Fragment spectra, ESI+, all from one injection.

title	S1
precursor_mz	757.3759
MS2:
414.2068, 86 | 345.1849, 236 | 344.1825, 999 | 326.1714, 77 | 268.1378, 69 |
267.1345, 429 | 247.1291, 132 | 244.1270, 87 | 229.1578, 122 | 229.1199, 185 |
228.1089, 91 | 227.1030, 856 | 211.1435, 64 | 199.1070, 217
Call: Fragments: 414.2068 C15H32N3O10+, 267.1345 C14H15N6+, 247.1291 C11H15N6O+, 229.1578 C16H21O+, 227.1030 C11H11N6+, 199.1070 C9H15N2O3+. Tentative composition C37H53N6O11+. Confidence 0.78. Eluted at 412 s.

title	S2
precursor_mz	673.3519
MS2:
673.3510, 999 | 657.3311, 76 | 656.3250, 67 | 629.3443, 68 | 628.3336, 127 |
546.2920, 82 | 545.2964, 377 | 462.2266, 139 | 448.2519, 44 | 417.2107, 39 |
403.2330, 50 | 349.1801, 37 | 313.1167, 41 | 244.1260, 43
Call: Neutral losses: NH3 to 656.3250. Likely formula C31H50N6O9 ([M+Na]+, ion C31H50N6NaO9+). This scan alone may not settle the call. Confidence 0.72. Eluted at 413 s.

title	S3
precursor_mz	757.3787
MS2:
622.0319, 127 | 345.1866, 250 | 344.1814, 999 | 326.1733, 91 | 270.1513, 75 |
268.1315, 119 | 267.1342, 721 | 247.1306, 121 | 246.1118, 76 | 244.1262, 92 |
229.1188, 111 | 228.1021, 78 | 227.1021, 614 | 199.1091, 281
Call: Peaks explained: 326.1733 C20H24NO3+, 268.1315 C17H18NO2+, 267.1342 C14H15N6+, 246.1118 C14H16NO3+, 229.1188 C11H13N6+. Tentative composition C37H53N6O11+. Confidence 0.78. Eluted at 415 s.

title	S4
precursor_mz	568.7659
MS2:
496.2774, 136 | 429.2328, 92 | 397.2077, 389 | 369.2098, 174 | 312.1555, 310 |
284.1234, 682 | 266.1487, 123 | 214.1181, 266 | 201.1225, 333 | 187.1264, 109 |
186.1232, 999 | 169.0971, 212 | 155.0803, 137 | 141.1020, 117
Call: By mass alone: 141.1020 C7H13N2O+. No formula scored well. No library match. Eluted at 422 s.

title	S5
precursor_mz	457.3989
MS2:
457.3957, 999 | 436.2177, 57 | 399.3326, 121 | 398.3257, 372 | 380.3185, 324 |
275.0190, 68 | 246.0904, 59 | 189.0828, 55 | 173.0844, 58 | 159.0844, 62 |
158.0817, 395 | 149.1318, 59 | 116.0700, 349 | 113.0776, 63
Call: Neutral losses: C3H9N to 398.3257. The ion is C26H53N2O4+. This scan alone may not settle the call. Eluted at 436 s.

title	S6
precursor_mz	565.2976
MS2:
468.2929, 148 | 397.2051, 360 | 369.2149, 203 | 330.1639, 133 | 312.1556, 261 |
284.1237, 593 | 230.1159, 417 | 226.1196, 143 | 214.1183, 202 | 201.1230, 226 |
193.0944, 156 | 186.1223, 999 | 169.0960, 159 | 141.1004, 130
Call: No formula scored well. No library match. Eluted at 436 s.

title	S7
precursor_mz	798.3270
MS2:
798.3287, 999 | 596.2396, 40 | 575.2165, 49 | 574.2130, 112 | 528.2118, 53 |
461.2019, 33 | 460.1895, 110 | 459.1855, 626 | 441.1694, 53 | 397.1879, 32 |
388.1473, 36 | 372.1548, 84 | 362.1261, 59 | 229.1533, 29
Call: Likely formula C35H49N7O13 ([M+Na]+, ion C35H49N7NaO13+). Likely class: Polypeptides. This ion alone may not settle the call. Confidence 0.89. Eluted at 439 s.

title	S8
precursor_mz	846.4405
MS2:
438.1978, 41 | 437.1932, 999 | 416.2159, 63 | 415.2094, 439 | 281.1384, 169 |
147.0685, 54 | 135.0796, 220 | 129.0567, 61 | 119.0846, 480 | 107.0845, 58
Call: By mass alone: 135.0796 C9H11O+, 119.0846 C9H11+, 107.0845 C8H11+. No formula scored well. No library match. Eluted at 456 s.

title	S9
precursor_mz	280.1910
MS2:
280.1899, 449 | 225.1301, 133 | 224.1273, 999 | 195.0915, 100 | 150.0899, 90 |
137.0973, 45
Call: Neutral losses: C4H8 to 224.1273. Formula candidates: C16H26NO3+ (score 0.69, explains 40%). If right, neutral C16H25NO3, [M+H]+. Under C16H26NO3+: peaks explained: 224.1273 C12H18NO3+, 150.0899 C9H12NO+. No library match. Eluted at 519 s.

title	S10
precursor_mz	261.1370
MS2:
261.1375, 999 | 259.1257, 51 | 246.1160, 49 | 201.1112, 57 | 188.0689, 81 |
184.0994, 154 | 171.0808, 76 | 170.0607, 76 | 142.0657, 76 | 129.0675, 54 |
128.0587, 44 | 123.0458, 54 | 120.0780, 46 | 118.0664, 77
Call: Tentative composition C18H17N2+. This scan alone may not settle the call. Eluted at 521 s.

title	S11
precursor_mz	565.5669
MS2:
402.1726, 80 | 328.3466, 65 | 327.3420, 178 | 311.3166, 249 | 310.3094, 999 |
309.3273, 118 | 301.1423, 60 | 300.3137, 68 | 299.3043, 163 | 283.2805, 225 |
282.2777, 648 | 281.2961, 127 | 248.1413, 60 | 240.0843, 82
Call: Likely N-[2-(hexadecanoylamino)ethyl]octadecanamide, CCCCCCCCCCCCCCCCCC(=O)NCCNC(=O)CCCCCCCCCCCCCCC or a close isomer (C36H72N2O2, [M+H]+). Likely class: Fatty Acyls. This scan alone may not settle the call. Confidence 0.74. Eluted at 524 s.
Ranked candidates for C36H72N2O2 [M+H]+: 0.74 N-[2-(hexadecanoylamino)ethyl]octadecanamide, CCCCCCCCCCCCCCCCCC(=O)NCCNC(=O)CCCCCCCCCCCCCCC; 0.26 not listed

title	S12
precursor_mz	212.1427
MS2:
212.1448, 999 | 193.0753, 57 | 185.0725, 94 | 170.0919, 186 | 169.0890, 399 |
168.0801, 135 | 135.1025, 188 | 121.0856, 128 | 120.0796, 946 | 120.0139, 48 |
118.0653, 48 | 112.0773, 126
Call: By mass alone: 120.0796 C8H10N+, 118.0653 C8H8N+. Commonly read as 120.0796 (phenylalanine immonium), though other structures fit. No formula scored well. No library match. Eluted at 529 s.

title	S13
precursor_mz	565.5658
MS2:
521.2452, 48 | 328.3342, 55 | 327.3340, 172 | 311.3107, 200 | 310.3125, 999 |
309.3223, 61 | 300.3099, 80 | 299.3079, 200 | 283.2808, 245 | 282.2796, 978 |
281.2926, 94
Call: The ion is C36H73N2O2+. This scan alone may not settle the call. Eluted at 542 s.

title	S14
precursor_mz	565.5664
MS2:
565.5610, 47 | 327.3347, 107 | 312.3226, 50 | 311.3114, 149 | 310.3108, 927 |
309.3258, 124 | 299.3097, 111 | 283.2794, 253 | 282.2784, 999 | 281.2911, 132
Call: The ion is C36H73N2O2+. This scan alone may not settle the call. Eluted at 545 s.

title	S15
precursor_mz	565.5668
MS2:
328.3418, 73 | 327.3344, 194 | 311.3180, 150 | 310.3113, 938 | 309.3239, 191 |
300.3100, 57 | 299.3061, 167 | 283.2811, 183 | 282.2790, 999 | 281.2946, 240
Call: [M+H]+ of C36H72N2O2; a weak lead is N-[2-(hexadecanoylamino)ethyl]octadecanamide, CCCCCCCCCCCCCCCCCC(=O)NCCNC(=O)CCCCCCCCCCCCCCC or something close to it. This scan alone may not settle the call. Confidence 0.61. Eluted at 551 s.
Ranked candidates for C36H72N2O2 [M+H]+: 0.61 N-[2-(hexadecanoylamino)ethyl]octadecanamide, CCCCCCCCCCCCCCCCCC(=O)NCCNC(=O)CCCCCCCCCCCCCCC; 0.39 not listed

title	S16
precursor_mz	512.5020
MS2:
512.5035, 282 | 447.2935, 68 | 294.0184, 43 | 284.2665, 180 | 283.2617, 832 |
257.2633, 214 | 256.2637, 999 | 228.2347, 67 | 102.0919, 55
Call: The ion is C32H66NO3+. This scan alone may not settle the call. Eluted at 555 s.

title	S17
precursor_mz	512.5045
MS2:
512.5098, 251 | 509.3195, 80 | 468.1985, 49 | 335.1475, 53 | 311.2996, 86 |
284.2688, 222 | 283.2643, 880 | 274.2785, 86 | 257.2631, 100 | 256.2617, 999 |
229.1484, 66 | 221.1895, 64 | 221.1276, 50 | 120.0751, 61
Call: Tentative composition C32H66NO3+. This scan alone may not settle the call. Eluted at 560 s.

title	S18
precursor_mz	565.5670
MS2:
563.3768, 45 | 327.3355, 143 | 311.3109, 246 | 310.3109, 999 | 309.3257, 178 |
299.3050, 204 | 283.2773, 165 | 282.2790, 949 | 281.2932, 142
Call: The ion is C36H73N2O2+. Likely class: Fatty Acyls. This scan alone may not settle the call. Confidence 0.98. Eluted at 583 s.

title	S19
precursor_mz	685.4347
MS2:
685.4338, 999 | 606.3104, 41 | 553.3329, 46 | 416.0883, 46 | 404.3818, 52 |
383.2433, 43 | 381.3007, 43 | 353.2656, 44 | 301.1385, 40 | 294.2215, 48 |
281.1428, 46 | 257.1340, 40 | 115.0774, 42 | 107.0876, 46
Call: Tentative composition C42H63NaO4P+. This ion alone may not settle the call. Eluted at 588 s.

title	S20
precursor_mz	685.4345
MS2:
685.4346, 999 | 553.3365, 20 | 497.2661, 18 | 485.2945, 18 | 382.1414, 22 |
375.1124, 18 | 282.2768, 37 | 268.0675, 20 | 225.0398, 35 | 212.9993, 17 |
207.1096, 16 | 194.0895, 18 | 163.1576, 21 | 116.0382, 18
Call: The ion is C42H63NaO4P+. This ion alone may not settle the call. Eluted at 589 s.

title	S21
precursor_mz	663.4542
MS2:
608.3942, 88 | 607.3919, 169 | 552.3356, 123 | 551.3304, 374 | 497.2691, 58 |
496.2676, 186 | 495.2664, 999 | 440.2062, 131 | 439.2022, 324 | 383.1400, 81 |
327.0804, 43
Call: Neutral losses: C4H8 to 607.3919. The ion is C42H64O4P+. Eluted at 589 s.

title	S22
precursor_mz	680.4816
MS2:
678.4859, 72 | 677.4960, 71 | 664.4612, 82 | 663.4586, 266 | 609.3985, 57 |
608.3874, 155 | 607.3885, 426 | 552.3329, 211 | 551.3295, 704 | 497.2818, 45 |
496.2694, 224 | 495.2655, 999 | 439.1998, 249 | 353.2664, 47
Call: Peaks explained: 607.3885 C38H56O4P+, 495.2655 C30H40O4P+, 439.1998 C26H32O4P+. [M+NH4]+ of C42H63O4P, probably Tris(2,4-di-tert-butylphenyl)phosphate, CC(C)(C)c1ccc(OP(=O)(Oc2ccc(C(C)(C)C)cc2C(C)(C)C)Oc2ccc(C(C)(C)C)cc2C(C)(C)C)c(C(C)(C)C)c1. Likely class: Organic phosphoric acids and derivatives. Confidence 0.73. Eluted at 592 s.
Ranked candidates for C42H63O4P [M+NH4]+: 0.73 Tris(2,4-di-tert-butylphenyl)phosphate, CC(C)(C)c1ccc(OP(=O)(Oc2ccc(C(C)(C)C)cc2C(C)(C)C)Oc2ccc(C(C)(C)C)cc2C(C)(C)C)c(C(C)(C)C)c1; 0.27 not listed

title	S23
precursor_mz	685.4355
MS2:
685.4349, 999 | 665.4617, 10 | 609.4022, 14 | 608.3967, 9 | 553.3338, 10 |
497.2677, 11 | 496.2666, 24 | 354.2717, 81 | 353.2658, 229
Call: Tentative composition C42H63NaO4P+. This ion alone may not settle the call. Eluted at 593 s.

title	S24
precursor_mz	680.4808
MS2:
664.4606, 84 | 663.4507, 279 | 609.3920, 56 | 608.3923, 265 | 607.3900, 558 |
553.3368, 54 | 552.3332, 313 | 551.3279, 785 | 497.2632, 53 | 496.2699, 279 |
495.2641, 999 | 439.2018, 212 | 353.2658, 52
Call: Neutral losses: NH3 to 663.4507. [M+NH4]+ of C42H63O4P, probably Tris(2,4-di-tert-butylphenyl)phosphate, CC(C)(C)c1ccc(OP(=O)(Oc2ccc(C(C)(C)C)cc2C(C)(C)C)Oc2ccc(C(C)(C)C)cc2C(C)(C)C)c(C(C)(C)C)c1. Likely class: Organic phosphoric acids and derivatives. Confidence 0.80. Eluted at 596 s.
Ranked candidates for C42H63O4P [M+NH4]+: 0.80 Tris(2,4-di-tert-butylphenyl)phosphate, CC(C)(C)c1ccc(OP(=O)(Oc2ccc(C(C)(C)C)cc2C(C)(C)C)Oc2ccc(C(C)(C)C)cc2C(C)(C)C)c(C(C)(C)C)c1; 0.20 not listed

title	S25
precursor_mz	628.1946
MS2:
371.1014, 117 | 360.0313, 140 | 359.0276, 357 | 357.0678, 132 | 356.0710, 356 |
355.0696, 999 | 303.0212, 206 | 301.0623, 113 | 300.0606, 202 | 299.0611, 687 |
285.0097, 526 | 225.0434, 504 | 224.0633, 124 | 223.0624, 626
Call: Likely siloxane background ion. Confidence 0.95. Eluted at 607 s.

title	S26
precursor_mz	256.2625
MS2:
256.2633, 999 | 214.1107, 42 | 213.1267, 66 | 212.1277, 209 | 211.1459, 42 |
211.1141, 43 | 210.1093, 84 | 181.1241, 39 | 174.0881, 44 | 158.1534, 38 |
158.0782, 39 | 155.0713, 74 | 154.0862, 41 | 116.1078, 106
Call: Tentative composition C16H34NO+. This scan alone may not settle the call. Eluted at 607 s.

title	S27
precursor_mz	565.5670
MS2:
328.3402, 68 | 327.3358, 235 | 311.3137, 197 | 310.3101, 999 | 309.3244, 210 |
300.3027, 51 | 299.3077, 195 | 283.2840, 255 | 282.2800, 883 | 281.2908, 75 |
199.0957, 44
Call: The ion is C36H73N2O2+. This scan alone may not settle the call. Eluted at 616 s.

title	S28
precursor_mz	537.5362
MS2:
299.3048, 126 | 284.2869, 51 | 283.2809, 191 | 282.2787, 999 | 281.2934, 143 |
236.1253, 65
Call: [M+H]+ of C34H68N2O2; a weak lead is N-[2-(hexadecanoylamino)ethyl]hexadecanamide, CCCCCCCCCCCCCCCC(=O)NCCNC(=O)CCCCCCCCCCCCCCC or something close to it. This scan alone may not settle the call. Confidence 0.54. Eluted at 623 s.
Ranked candidates for C34H68N2O2 [M+H]+: 0.54 N-[2-(hexadecanoylamino)ethyl]hexadecanamide, CCCCCCCCCCCCCCCC(=O)NCCNC(=O)CCCCCCCCCCCCCCC; 0.03 2-hexyl-N-[2-(2-hexyldecanoylamino)ethyl]decanamide, CCCCCCCCC(CCCCCC)C(=O)NCCNC(=O)C(CCCCCC)CCCCCCCC; 0.43 not listed

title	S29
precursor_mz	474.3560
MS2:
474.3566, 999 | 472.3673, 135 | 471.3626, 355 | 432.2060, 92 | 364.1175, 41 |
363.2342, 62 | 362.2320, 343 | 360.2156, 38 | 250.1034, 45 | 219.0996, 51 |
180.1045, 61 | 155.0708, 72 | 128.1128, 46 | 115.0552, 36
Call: Fragment formulas: 362.2320 C21H32NO4+, 360.2156 C21H30NO4+, 219.0996 C13H15O3+. Tentative composition C29H48NO4+. Eluted at 629 s.

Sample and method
Organism: Staphylococcus aureus
Acquired on: maXis
Time: day 11
Treatment: monoculture
Strain: JE2
Material: culture supernatant
Medium: BHI broth, anaerobic
Extract: methanol-water (4:1)
Title: C.acnes and S.aureus BHI coculture
Tags: S. aureus, C. acnes, Coculture, skin microorganism
Accession: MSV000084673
